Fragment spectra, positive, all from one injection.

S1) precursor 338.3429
strong (>30%): 338.3437 [C22H44NO+ precursor]
medium (5-30%): 321.3156 [C22H41O+ loss of NH3] 322.3174
weak (<5%): 83.0844 95.0839 100.0764 [C5H10NO+] 121.1014 [C9H13+] 125.1329 [C9H17+] 129.1094 135.1191 142.1263 177.0396 184.1718 303.3046 [C22H39+ loss of H2O + NH3]
Annotation: Probably FA 22:1 amide, C22H43NO, as [M+H]+. (p = 0.90). tR 685 s.

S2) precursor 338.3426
strong (>30%): 338.3425 [C22H44NO+ precursor]
medium (5-30%): 321.3147 [C22H41O+ loss of NH3]
weak (<5%): 83.0861 [C6H11+] 85.1003 [C6H13+] 97.0646 [C6H9O+] 109.1021 [C8H13+] 111.0801 [C7H11O+] 111.1172 [C8H15+] 114.0908 [C6H12NO+] 121.0999 135.1155 142.1241 303.3045 [C22H39+ loss of H2O + NH3] 304.3110
Annotation: Probably FA 22:1 amide, C22H43NO, as [M+H]+. (p = 0.90). tR 682 s.

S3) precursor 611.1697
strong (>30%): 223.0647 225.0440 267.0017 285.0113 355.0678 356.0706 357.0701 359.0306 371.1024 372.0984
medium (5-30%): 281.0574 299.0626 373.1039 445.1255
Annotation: Likely siloxane background ion. (p = 0.95). tR 674 s.

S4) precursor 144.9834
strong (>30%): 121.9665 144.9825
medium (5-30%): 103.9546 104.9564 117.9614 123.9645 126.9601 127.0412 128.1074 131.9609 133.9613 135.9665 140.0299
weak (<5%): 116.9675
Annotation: Probably not a sample metabolite as such: chromium adduct ion, CrC2H7NO3+. (p = 0.86). tR 679 s.

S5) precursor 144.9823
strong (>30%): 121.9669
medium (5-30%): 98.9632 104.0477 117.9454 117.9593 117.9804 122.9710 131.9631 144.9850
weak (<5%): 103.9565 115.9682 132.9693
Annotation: Likely inorganic or metal-containing ion. (p = 0.80). tR 680 s.

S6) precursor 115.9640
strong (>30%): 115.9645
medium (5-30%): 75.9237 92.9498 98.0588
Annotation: Likely inorganic or metal-containing ion. This scan alone may not settle the call. (p = 0.78). tR 684 s.

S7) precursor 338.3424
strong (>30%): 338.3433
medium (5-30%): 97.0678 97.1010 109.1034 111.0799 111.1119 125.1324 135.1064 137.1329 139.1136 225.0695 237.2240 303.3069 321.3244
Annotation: Ion formula probably C22H44NO+. tR 674 s.

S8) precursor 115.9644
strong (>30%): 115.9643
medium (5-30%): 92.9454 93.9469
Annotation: Likely inorganic or metal-containing ion. This scan alone may not settle the call. (p = 0.78). tR 690 s.

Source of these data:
Mass spectrometer: maXis 4G
This injection: run type: blank
Study: Nobel twin study blood plasma
